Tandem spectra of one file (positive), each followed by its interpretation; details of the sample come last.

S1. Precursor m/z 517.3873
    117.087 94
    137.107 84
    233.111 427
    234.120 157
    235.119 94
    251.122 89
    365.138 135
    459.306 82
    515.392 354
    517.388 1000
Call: No formula scored well. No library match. Retention 6.2 min.

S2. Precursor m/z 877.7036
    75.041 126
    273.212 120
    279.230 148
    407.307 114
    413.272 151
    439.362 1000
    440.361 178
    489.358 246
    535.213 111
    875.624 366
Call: Tentative composition C60H93O4+. This ion alone may not settle the call. Some main peaks are unassigned, so the spectrum may be mixed. Retention 5.9 min.

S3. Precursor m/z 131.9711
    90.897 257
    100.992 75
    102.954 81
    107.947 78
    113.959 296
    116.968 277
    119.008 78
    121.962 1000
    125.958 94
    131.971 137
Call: Likely inorganic or metal-containing ion. Estimated probability 0.80. Retention 7.5 min.

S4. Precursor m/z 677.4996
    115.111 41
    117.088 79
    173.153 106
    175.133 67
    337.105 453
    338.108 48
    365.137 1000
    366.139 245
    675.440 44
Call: Tentative composition C37H70N2NaO7+. This scan alone may not settle the call. Retention 6.6 min.

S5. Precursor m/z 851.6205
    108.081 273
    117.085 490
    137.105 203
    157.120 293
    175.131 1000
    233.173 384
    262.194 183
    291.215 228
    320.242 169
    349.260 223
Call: Low-mass fragments fit 108.081 C7H10N+. No formula scored well. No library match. Retention 6.7 min.

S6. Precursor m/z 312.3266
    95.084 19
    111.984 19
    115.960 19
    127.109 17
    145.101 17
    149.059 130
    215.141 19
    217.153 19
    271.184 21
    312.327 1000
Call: Tentative composition C20H42NO+. The call may need more than this one scan. Retention 5.9 min.

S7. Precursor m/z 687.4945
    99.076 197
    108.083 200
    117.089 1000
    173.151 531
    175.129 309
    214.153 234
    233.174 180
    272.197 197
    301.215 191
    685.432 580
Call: No formula scored well. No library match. Retention 6.7 min.

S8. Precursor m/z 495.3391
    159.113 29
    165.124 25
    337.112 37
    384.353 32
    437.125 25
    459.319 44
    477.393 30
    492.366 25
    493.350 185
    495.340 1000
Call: Tentative composition C30H48NaO4+. This ion alone may not settle the call. Retention 5.7 min.

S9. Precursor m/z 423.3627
    95.080 87
    109.097 85
    121.097 110
    180.985 87
    193.157 180 [C13H21O+]
    219.173 364 [C15H23O+]
    327.267 495 [C23H35O+ (C7H12 lost)]
    328.274 186
    339.266 172 [C24H35O+ (C6H12 lost)]
    423.363 1000 [precursor]
Call: C30H47O+; most likely C30H46O as [M+H]+. No structure assigned. Estimated probability 0.79. Retention 6.0 min.

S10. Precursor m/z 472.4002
    81.064 53
    161.095 46 [C11H13O+]
    188.127 1000 [C9H18NO3+]
    206.136 230 [C9H20NO4+]
    469.352 267
    470.357 109
    472.399 367 [precursor]
Call: Tentative composition C27H54NO5+. This scan alone may not settle the call. Estimated probability 0.75. Retention 5.8 min.

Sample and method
Organism or sample type: Homo sapiens
Mass spectrometer: maXis
Sample: material: skin; clinical group: healthy
Project: DrugMetabolism
Keywords: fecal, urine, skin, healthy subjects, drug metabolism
